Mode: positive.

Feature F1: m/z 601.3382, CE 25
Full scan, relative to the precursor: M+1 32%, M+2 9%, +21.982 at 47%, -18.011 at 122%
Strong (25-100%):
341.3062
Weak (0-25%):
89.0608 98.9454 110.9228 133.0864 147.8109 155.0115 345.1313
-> Composition C27H54O12P+; not identified further. This scan alone may not settle the call. Retention time: 2.7 min.

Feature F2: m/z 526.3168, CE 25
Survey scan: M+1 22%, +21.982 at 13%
Strong (25-100%):
133.0863 [C6H13O3+] 184.0740 [C5H15NO4P+] 341.3066 [C21H41O3+ (loss of C3H8NO6P)]
Weak (0-25%):
88.0401 [C3H6NO2+] 89.0607 [C4H9O2+] 104.1081 [C5H14NO+] 106.0508 [C3H8NO3+] 155.0114 [C3H8O5P+] 177.1117 185.0773 186.0783 327.2016 354.3016 421.2726
-> Tentatively the lipid LPS 18:0 (C24H48NO9P, [M+H]+). Retention time: 2.8 min.

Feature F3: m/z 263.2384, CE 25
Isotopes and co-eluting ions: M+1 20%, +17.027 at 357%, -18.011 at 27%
Strong (25-100%):
81.0709 [C6H9+ (loss of C12H22O)] 95.0865 [C7H11+ (loss of C11H20O)] 245.2276 [C18H29+ (loss of H2O)] 263.2378 [C18H31O+ (precursor)]
Weak (0-25%):
93.0707 [C7H9+ (loss of C11H22O)] 109.1020 [C8H13+ (loss of C10H18O)] 119.0863 [C9H11+ (loss of C9H20O)] 121.1021 [C9H13+ (loss of C9H18O)] 123.1178 [C9H15+ (loss of C9H16O)] 133.1017 [C10H13+ (loss of C8H18O)] 135.1170 [C10H15+ (loss of C8H16O)] 137.1331 [C10H17+ (loss of C8H14O)] 147.1170 149.1333 [C11H17+ (loss of C7H14O)] 161.1329 [C12H17+ (loss of C6H14O)] 163.1491 [C12H19+ (loss of C6H12O)] 164.9213 165.1651 [C12H21+ (loss of C6H10O)]
-> Tentatively the lipid FA 18:2 (C18H32O2, [M+H-H2O]+). Retention time: 2.7 min.

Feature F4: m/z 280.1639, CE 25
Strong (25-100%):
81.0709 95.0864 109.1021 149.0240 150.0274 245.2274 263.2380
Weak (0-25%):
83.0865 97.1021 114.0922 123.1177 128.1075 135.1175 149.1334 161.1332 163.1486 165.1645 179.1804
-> Composition C16H23O4+; not identified further. What was isolated is the M+1 isotope of that ion. The spectrum may be mixed. Retention time: 2.7 min.

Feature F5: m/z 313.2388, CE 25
Strong (25-100%):
81.0709 [C6H9+] 83.0865 [C6H11+] 85.1021 [C6H13+] 90.9776 95.0862 [C7H11+] 97.1022 [C7H13+] 109.1024 [C8H13+] 123.1179 [C9H15+ (loss of C9H18O4)] 135.1178 [C10H15+ (loss of C8H18O4)] 141.1282 [C9H17O+ (loss of C9H16O3)] 182.9034 217.1956 249.2220 271.2276 277.2173 295.2286 [C18H31O3+ (loss of H2O)]
Weak (0-25%):
111.1179 [C8H15+] 161.1336 [C12H17+ (loss of C6H16O4)]
-> Composition C18H33O4+; not identified further. The spectrum may be mixed. Retention time: 2.7 min.

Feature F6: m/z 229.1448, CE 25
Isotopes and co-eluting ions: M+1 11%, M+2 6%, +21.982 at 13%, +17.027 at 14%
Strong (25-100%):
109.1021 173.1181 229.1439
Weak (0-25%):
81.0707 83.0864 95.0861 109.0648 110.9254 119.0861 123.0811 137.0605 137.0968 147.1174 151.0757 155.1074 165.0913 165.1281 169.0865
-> Ranked ion formulas (unconfirmed): C12H21O4+ (57% of fragment height). Top candidate: [M+H]+ of C12H20O4. Assuming C12H21O4+: fragment formulas: 173.1181 C9H17O3+, 169.0865 C9H13O3+, 165.1281 C11H17O+, 155.1074 C9H15O2+, 147.1174 C11H15+, 137.0968 C9H13O+, 123.0811 C8H11O+, 119.0861 C9H11+, 109.1021 C8H13+, 109.0648 C7H9O+, 95.0861 C7H11+, 83.0864 C6H11+, 81.0707 C6H9+. Retention time: 2.7 min.

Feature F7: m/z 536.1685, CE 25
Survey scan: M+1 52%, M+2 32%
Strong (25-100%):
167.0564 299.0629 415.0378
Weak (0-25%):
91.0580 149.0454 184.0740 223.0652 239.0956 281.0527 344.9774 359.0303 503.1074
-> Reads as siloxane background ion. Retention time: 2.6 min.

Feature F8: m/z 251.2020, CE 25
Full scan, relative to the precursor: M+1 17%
Strong (25-100%):
81.0707 [C6H9+ (loss of C10H18O2)] 95.0863 [C7H11+ (loss of C9H16O2)] 98.9850 215.1806 [C16H23+ (loss of 2 H2O)] 233.1904 251.2015 [C16H27O2+ (precursor)]
Weak (0-25%):
85.0657 [C5H9O+ (loss of C11H18O)] 93.0708 [C7H9+ (loss of C9H18O2)] 99.0811 [C6H11O+ (loss of C10H16O)] 107.0860 [C8H11+ (loss of C8H16O2)] 109.1018 [C8H13+ (loss of C8H14O2)] 121.1019 [C9H13+ (loss of C7H14O2)] 123.1178 [C9H15+ (loss of C7H12O2)] 133.1018 [C10H13+ (loss of C6H14O2)] 135.0807 [C9H11O+ (loss of C7H16O)] 135.1176 [C10H15+ (loss of C6H12O2)] 137.0963 [C9H13O+ (loss of C7H14O)] 149.1333 [C11H17+ (loss of C5H10O2)]
-> Composition C16H27O2+; not identified further. Retention time: 2.6 min.

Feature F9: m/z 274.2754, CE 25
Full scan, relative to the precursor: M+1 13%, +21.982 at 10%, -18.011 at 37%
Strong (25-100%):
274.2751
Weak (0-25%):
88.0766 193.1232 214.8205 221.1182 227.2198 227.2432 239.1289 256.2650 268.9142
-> Composition C16H36NO2+; not identified further. Retention time: 2.8 min.

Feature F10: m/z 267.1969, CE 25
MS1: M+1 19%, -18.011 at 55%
Strong (25-100%):
95.0863 [C7H11+ (loss of C9H16O3)] 249.1856 267.1964 [C16H27O3+ (precursor)]
Weak (0-25%):
81.0709 [C6H9+ (loss of C10H18O3)] 83.0867 [C6H11+ (loss of C10H16O3)] 109.1020 [C8H13+ (loss of C8H14O3)] 111.0816 [C7H11O+ (loss of C9H16O2)] 121.1017 [C9H13+ (loss of C7H14O3)] 123.0814 [C8H11O+ (loss of C8H16O2)] 133.1020 [C10H13+ (loss of C6H14O3)] 135.1176 [C10H15+ (loss of C6H12O3)] 147.1177 [C11H15+ (loss of C5H12O3)] 151.1123 [C10H15O+ (loss of C6H12O2)] 203.1806 [C15H23+ (loss of CH2O2 + H2O)] 220.9072 221.1914 [C15H25O+ (loss of CH2O2)] 231.1763 [C16H23O+ (loss of 2 H2O)] 239.2019 [C15H27O2+ (loss of CO)]
-> Composition C16H27O3+; not identified further. Retention time: 2.8 min.

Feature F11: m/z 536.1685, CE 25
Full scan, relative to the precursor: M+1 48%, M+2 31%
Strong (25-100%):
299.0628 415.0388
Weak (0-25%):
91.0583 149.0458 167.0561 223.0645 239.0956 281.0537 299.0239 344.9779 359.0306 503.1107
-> Reads as siloxane background ion. Retention time: 2.8 min.

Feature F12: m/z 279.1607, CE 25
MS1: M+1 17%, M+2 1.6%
Strong (25-100%):
149.0241 [C8H5O3+ (loss of C8H18O)]
Weak (0-25%):
80.9488 81.0708 [C6H9+ (loss of C10H14O4)] 95.0865 [C7H11+ (loss of C9H12O4)] 109.1020 [C8H13+ (loss of C8H10O4)] 121.1020 135.1175 261.2224
-> Likely formula C16H22O4 ([M+H]+, ion C16H23O4+). Likely class: Benzene and substituted derivatives. Retention time: 2.7 min.
Possible structures for C16H22O4 [M+H]+ (probability): Dibutyl phthalate, CCCCOC(=O)c1ccccc1C(=O)OCCCC 30%; Diisobutyl phthalate, CC(C)COC(=O)c1ccccc1C(=O)OCC(C)C 7%; MEHP, CCCCC(CC)COC(=O)c1ccccc1C(=O)O 5%; other 58%

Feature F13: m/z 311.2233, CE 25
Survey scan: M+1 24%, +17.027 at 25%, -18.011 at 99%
Strong (25-100%):
81.0711 [C6H9+] 93.0708 [C7H9+] 95.0866 [C7H11+] 109.1023 [C8H13+] 121.1022 [C9H13+ (loss of C9H18O4)] 125.0965 [C8H13O+ (loss of C10H18O3)] 135.1176 [C10H15+ (loss of C8H16O4)] 164.9220 275.2015 279.2338 293.2127 [C18H29O3+ (loss of H2O)] 311.2232 [C18H31O4+ (precursor)]
Weak (0-25%):
83.0867 [C6H11+] 111.0815 [C7H11O+] 123.1179 [C9H15+ (loss of C9H16O4)] 183.1394 [C11H19O2+ (loss of C7H12O2)] 230.9308 257.1916 [C18H25O+ (loss of 3 H2O)]
-> Composition C18H31O4+; not identified further. Retention time: 2.7 min.

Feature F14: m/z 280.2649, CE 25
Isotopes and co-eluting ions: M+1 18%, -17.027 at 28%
Strong (25-100%):
95.0864 [C7H11+ (loss of C11H23NO)] 149.0241 150.0274 245.2274 263.2380 280.2649 [C18H34NO+ (precursor)]
Weak (0-25%):
81.0709 [C6H9+ (loss of C12H25NO)] 83.0865 [C6H11+ (loss of C12H23NO)] 97.1020 [C7H13+ (loss of C11H21NO)] 109.1022 [C8H13+ (loss of C10H21NO)] 121.1019 [C9H13+ (loss of C9H21NO)] 123.1176 [C9H15+ (loss of C9H19NO)] 135.1177 [C10H15+ (loss of C8H19NO)] 149.1337 [C11H17+ (loss of C7H17NO)] 161.1334 163.1489 [C12H19+ (loss of C6H15NO)] 165.1645 [C12H21+ (loss of C6H13NO)] 179.1802 [C13H23+ (loss of C5H11NO)]
-> Composition C18H34NO+; not identified further. Retention time: 2.7 min.

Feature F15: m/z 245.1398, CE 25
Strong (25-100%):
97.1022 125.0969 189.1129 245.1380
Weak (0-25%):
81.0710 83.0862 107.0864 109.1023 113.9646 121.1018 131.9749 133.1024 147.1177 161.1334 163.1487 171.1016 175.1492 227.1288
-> Small ions: 125.0969 C8H13O+, 121.1018 C9H13+, 109.1023 C8H13+, 107.0864 C8H11+, 97.1022 C7H13+, 83.0862 C6H11+, 81.0710 C6H9+. The spectrum may be mixed. Retention time: 2.8 min.

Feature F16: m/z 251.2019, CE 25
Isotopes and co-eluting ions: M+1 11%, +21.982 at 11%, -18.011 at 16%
Strong (25-100%):
81.0706 [C6H9+ (loss of C10H18O2)] 95.0866 [C7H11+ (loss of C9H16O2)] 98.9852 109.1022 [C8H13+ (loss of C8H14O2)] 121.1020 [C9H13+ (loss of C7H14O2)] 215.1812 [C16H23+ (loss of 2 H2O)] 233.1911 [C16H25O+ (loss of H2O)] 251.2022 [C16H27O2+ (precursor)]
Weak (0-25%):
93.0708 [C7H9+ (loss of C9H18O2)] 107.0866 [C8H11+ (loss of C8H16O2)] 123.1178 [C9H15+ (loss of C7H12O2)] 131.0863 [C10H11+ (loss of C6H16O2)] 133.1020 [C10H13+ (loss of C6H14O2)] 135.1178 [C10H15+ (loss of C6H12O2)] 141.1286 [C9H17O+ (loss of C7H10O)] 149.0968 [C10H13O+ (loss of C6H14O)] 159.1178 241.9892
-> Composition C16H27O2+; not identified further. Retention time: 2.7 min.

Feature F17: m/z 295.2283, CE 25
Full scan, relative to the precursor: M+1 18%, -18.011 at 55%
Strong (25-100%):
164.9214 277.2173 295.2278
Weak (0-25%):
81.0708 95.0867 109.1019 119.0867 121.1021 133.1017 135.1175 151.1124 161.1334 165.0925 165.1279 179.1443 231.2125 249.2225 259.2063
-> Likely formula C18H30O3 ([M+H]+, ion C18H31O3+). Retention time: 2.7 min.

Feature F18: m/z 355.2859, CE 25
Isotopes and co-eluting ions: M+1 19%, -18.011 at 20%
Strong (25-100%):
81.0709 [C6H9+] 95.0865 [C7H11+] 308.9019 355.2857 [C21H39O4+ (precursor)]
Weak (0-25%):
83.0868 [C6H11+] 90.9775 97.1022 [C7H13+] 109.1023 [C8H13+] 111.1176 [C8H15+] 121.1020 [C9H13+] 123.1177 [C9H15+] 125.0970 [C8H13O+] 135.1188 [C10H15+] 245.2275 [C18H29+ (loss of C3H10O4)] 263.2368
-> Composition C21H39O4+; not identified further. Retention time: 2.7 min.

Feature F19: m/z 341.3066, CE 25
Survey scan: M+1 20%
Strong (25-100%):
81.0709 [C6H9+] 83.0865 [C6H11+] 95.0864 [C7H11+] 97.1021 [C7H13+] 109.1021 [C8H13+] 245.2281 [C18H29+ (loss of C3H12O3)] 263.2372 281.2489 [C18H33O2+ (loss of C3H8O)] 299.2583 341.3095 [C21H41O3+ (precursor)]
Weak (0-25%):
80.9491 111.1175 [C8H15+] 123.1178 [C9H15+] 133.1019 [C10H13+] 149.1338 [C11H17+ (loss of C10H24O3)] 161.1329 [C12H17+ (loss of C9H24O3)] 253.2537 305.2485
-> Likely formula C21H40O3 ([M+H]+, ion C21H41O3+). Retention time: 2.7 min.

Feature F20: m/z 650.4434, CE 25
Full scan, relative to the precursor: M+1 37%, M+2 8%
Strong (25-100%):
184.0742 [C5H15NO4P+]
Weak (0-25%):
86.0975 650.4423 [C33H65NO9P+ (precursor)]
-> Tentatively the lipid PC 25:1;O (C33H64NO9P, [M+H]+). Retention time: 2.8 min.

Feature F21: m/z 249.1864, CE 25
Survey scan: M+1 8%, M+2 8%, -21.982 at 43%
Strong (25-100%):
203.1806 [C15H23+ (loss of CH2O2)] 221.1901 249.1869 [C16H25O2+ (precursor)]
Weak (0-25%):
81.0709 [C6H9+ (loss of C10H16O2)] 93.0709 [C7H9+ (loss of C9H16O2)] 95.0867 [C7H11+ (loss of C9H14O2)] 97.0659 [C6H9O+ (loss of C10H16O)] 107.0865 [C8H11+ (loss of C8H14O2)] 109.1020 [C8H13+ (loss of C8H12O2)] 110.9252 119.0861 [C9H11+ (loss of C7H14O2)] 121.1020 [C9H13+ (loss of C7H12O2)] 123.0811 [C8H11O+ (loss of C8H14O)] 133.1020 [C10H13+ (loss of C6H12O2)] 137.0972 [C9H13O+ (loss of C7H12O)] 147.1186 [C11H15+ (loss of C5H10O2)] 161.0965 [C11H13O+ (loss of C5H12O)] 231.2108
-> Composition C16H25O2+; not identified further. Retention time: 2.6 min.

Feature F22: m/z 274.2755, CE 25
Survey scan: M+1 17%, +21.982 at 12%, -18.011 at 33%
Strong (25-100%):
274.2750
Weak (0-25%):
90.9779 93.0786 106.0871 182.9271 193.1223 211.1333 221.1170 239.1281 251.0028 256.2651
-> Composition C16H36NO2+; not identified further. Retention time: 2.6 min.

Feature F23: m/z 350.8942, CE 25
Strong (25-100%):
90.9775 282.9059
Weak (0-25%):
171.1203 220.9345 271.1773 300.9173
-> Reads as inorganic or metal-containing ion. Retention time: 2.7 min.

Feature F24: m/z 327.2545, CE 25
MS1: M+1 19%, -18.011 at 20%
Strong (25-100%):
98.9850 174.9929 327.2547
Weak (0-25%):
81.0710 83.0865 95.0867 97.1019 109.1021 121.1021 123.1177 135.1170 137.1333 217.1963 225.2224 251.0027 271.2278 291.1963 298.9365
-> Composition C19H35O4+; not identified further. This scan alone may not settle the call. Retention time: 2.7 min.

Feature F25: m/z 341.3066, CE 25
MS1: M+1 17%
Strong (25-100%):
81.0709 [C6H9+] 83.0864 [C6H11+] 95.0866 [C7H11+] 97.1020 [C7H13+] 109.1022 [C8H13+] 245.2273 263.2380 281.2500 [C18H33O2+ (loss of C3H8O)] 299.2578 341.3066 [C21H41O3+ (precursor)]
Weak (0-25%):
79.0554 [C6H7+] 80.9488 85.1021 [C6H13+] 111.1179 [C8H15+] 137.1337 [C10H17+] 141.1273 155.1438 [C10H19O+ (loss of C11H22O2)] 253.2523
-> Likely formula C21H40O3 ([M+H]+, ion C21H41O3+). Retention time: 2.8 min.

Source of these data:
Source: Mus musculus
Acquired on: Thermo Q Exactive Plus Orbitrap
Method: positive mode, reversed phase C18
Time: 16 weeks
Treatment: normal diet
Genotype: LBP overexpression knock-in (LBP KI/KI)
Material: liver
Sample: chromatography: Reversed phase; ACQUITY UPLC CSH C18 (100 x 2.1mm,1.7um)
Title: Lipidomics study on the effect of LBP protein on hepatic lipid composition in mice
